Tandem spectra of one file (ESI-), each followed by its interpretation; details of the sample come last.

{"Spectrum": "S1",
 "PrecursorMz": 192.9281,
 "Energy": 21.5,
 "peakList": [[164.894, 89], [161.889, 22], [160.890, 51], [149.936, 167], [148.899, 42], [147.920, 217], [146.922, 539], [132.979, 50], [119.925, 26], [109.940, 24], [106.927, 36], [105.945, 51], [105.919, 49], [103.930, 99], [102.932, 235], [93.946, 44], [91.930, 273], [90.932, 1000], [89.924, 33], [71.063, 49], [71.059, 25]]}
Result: Reads as inorganic or metal-containing ion. Confidence 0.80. Elutes at 1297 s.

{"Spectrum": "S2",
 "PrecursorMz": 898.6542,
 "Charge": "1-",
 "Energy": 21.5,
 "peakList": [[898.654, 1000, "C50H93NO10P- (precursor)"], [831.470, 40], [537.137, 34], [447.255, 38], [367.358, 197, "C24H47O2-"], [279.233, 759, "C18H31O2-"], [206.219, 36], [99.853, 43]]}
Result: Ion C50H93NO10P-, likely [M-H]- of C50H94NO10P; structure open. Likely class: Glycerophospholipids. Confidence 0.87. Elutes at 1297 s.

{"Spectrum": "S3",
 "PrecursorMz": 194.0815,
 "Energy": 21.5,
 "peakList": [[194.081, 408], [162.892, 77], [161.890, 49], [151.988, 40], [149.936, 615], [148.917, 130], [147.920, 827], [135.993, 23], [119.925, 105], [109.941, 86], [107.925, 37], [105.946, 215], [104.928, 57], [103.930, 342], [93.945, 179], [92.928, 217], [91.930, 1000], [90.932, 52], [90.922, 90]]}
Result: Reads as inorganic or metal-containing ion. Confidence 0.80. The spectrum may be mixed. Elutes at 1297 s.

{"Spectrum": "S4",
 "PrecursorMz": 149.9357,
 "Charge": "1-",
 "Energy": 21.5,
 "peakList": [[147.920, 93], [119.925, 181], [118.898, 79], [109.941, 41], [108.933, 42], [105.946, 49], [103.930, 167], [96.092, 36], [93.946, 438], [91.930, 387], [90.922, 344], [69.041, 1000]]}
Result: Reads as inorganic or metal-containing ion. Confidence 0.80. Elutes at 1298 s.

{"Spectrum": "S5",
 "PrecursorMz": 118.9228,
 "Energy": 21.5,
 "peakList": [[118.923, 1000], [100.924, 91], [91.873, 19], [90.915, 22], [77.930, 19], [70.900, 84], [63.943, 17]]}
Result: Reads as inorganic or metal-containing ion. Confidence 0.65. The spectrum may be mixed. Elutes at 1298 s.

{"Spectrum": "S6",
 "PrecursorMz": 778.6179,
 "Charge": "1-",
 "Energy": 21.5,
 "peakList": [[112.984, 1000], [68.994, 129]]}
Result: Best ion formula, uncertain: C44H85NNaO8-. Another ion of the same compound would help confirm this. Elutes at 1299 s.

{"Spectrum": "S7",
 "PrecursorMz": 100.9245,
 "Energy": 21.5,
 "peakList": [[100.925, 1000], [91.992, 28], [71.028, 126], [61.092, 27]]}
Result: Reads as inorganic or metal-containing ion. A better scan would help confirm this. Confidence 0.78. The spectrum may be mixed. Elutes at 1300 s.

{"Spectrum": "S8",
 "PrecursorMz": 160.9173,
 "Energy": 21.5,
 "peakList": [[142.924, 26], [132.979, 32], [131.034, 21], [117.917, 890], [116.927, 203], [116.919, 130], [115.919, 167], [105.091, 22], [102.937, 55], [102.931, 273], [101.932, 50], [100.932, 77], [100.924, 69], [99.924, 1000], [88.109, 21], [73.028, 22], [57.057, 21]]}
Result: Reads as inorganic or metal-containing ion. Confidence 0.80. The spectrum may be mixed. Elutes at 1300 s.

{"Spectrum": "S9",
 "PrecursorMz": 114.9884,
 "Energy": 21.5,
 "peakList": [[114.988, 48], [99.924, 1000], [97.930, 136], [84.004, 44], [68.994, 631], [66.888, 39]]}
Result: Reads as inorganic or metal-containing ion. A better scan would help confirm this. Confidence 0.78. The spectrum may be mixed. Elutes at 1301 s.

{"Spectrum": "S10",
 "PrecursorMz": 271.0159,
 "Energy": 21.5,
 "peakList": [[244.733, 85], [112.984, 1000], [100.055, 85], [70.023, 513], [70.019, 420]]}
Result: Reads as inorganic or metal-containing ion. A better scan would help confirm this. Confidence 0.78. Elutes at 1301 s.

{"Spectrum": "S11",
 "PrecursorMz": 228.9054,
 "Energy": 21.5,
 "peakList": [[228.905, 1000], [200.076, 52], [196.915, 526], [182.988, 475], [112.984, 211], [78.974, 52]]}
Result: Reads as inorganic or metal-containing ion. Confidence 0.80. Elutes at 1301 s.

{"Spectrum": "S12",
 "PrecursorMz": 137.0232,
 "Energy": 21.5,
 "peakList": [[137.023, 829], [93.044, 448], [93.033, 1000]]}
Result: Reads as inorganic or metal-containing ion. A better scan would help confirm this. Confidence 0.78. The spectrum may be mixed. Elutes at 1302 s.

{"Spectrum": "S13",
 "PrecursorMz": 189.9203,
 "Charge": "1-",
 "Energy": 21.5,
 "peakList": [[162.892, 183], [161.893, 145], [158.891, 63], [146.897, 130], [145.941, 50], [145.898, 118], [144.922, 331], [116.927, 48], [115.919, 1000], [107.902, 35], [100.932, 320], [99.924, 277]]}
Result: Reads as inorganic or metal-containing ion. Confidence 0.80. Elutes at 1303 s.

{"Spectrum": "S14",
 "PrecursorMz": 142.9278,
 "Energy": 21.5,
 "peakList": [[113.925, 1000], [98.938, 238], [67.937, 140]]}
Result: Reads as inorganic or metal-containing ion. A better scan would help confirm this. Confidence 0.78. Elutes at 1303 s.

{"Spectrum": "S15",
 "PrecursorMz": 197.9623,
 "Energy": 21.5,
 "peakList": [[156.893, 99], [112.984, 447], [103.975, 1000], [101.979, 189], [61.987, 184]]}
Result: Reads as inorganic or metal-containing ion. Confidence 0.80. Elutes at 1304 s.

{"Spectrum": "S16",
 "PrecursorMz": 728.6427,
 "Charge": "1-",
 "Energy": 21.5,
 "peakList": [[682.635, 1000, "C42H84NO5- (CH2O2 lost)"], [672.185, 46], [599.125, 51], [384.883, 46], [341.666, 45], [134.040, 48], [118.075, 37], [61.987, 128]]}
Result: Best ion formula, uncertain: C43H86NO7-. A better scan would help confirm this. Confidence 0.80. Elutes at 1304 s.

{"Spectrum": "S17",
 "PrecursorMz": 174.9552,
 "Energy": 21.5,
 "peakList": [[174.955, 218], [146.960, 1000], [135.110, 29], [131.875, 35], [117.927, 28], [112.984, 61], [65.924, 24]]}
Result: Reads as inorganic or metal-containing ion. A better scan would help confirm this. Confidence 0.78. Elutes at 1305 s.

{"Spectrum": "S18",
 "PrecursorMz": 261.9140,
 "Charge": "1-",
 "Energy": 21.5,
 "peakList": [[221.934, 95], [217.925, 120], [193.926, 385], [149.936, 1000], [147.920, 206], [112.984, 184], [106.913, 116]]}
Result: Reads as inorganic or metal-containing ion. Confidence 0.80. Elutes at 1306 s.

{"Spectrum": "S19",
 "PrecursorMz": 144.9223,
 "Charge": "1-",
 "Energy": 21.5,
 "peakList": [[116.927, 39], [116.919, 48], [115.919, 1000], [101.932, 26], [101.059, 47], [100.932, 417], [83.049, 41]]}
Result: Reads as inorganic or metal-containing ion. Confidence 0.80. Elutes at 1306 s.

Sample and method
Organism or sample type: Solanum lycopersicum
MS platform: Thermo Q Exactive Plus Orbitrap
Treatment: control (no waterlogging)
Strain: Moneymaker
Extract: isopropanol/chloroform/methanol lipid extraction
Material: roots
Method: C30 reversed phase, negative mode
Run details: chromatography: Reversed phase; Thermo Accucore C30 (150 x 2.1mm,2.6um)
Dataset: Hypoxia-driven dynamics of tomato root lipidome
